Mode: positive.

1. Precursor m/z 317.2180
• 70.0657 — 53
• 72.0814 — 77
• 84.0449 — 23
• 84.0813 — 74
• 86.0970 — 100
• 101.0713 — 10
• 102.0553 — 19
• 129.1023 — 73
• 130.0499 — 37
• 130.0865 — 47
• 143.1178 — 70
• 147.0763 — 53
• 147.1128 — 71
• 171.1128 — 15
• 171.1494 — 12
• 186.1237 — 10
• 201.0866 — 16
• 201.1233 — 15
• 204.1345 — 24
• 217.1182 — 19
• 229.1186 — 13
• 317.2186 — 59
Tentatively isoleucylglycyllysine, CCC(C)C(N)C(=O)NCC(=O)NC(CCCCN)C(=O)O or a related isomer (C14H28N4O4, [M+H]+). Likely class: Polypeptides. Eluted at 0.4 min.
Structure candidates for C14H28N4O4 [M+H]+, most likely first: leucylglycyllysine, CC(C)CC(N)C(=O)NCC(=O)NC(CCCCN)C(=O)O, p=0.15 | isoleucylglycyllysine, CCC(C)C(N)C(=O)NCC(=O)NC(CCCCN)C(=O)O, p=0.06 | not listed, p=0.79
Annotated peaks: 70.0657: C4H8N+ | 72.0814: C4H10N+ | 84.0449: C4H6NO+ | 84.0813: C5H10N+ | 86.0970: C5H12N+ | 101.0713: C4H9N2O+ | 102.0553: C4H8NO2+ | 129.1023: C6H13N2O+ | 130.0499: C5H8NO3+ | 130.0865: C6H12NO2+ | 143.1178: C7H15N2O+ | 147.0763: C5H11N2O3+ | 147.1128: C6H15N2O2+ | 171.1128: C8H15N2O2+ | 171.1494: C9H19N2O+ | 186.1237: C8H16N3O2+ | 201.0866: C8H13N2O4+ | 201.1233: C9H17N2O3+ | 204.1345: C8H18N3O3+ | 217.1182: C9H17N2O4+ | 229.1186: C10H17N2O4+ (loss of C4H12N2) | 317.2186: C14H29N4O4+ precursor

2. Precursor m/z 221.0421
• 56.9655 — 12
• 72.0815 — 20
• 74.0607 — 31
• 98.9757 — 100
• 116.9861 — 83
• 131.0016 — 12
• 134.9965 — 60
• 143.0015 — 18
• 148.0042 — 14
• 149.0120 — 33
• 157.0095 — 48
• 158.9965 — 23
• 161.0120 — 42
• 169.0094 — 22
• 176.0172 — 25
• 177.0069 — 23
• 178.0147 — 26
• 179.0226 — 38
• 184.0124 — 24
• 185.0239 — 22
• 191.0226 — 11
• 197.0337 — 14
By mass alone: 74.0607 C3H8NO+, 72.0815 C4H10N+. Eluted at 0.3 min.

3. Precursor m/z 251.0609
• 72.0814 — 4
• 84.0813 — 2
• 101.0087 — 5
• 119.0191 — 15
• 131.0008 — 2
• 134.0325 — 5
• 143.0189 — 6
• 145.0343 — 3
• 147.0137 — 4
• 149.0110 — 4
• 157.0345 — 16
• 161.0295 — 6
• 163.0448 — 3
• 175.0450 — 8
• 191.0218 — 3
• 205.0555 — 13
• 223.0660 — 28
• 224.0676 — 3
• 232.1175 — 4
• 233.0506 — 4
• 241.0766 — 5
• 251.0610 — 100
Precursor loses H2O to 233.0506, CO to 223.0660, CH2O2 to 205.0555, C5H8O4 to 119.0191. Eluted at 0.3 min.

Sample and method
Organism: Rattus norvegicus
Mass spectrometer: Q Exactive
Preparation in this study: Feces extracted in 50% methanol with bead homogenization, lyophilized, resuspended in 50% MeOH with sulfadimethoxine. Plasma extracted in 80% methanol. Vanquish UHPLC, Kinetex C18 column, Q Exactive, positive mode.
Run details: extract: methanol-water methanol-water (1:1); method: C18 reverse phase, positive mode, Q Exactive; time: time point 4; strain: Sprague Dawley; material: feces; latitude and longitude as deposited: 42.06 N, 87.67 W; sleep: ad libitum; treatment: prebiotic diet (GOS and polydextrose)
Title: ONR Primary - Stool and Plasma
Accession: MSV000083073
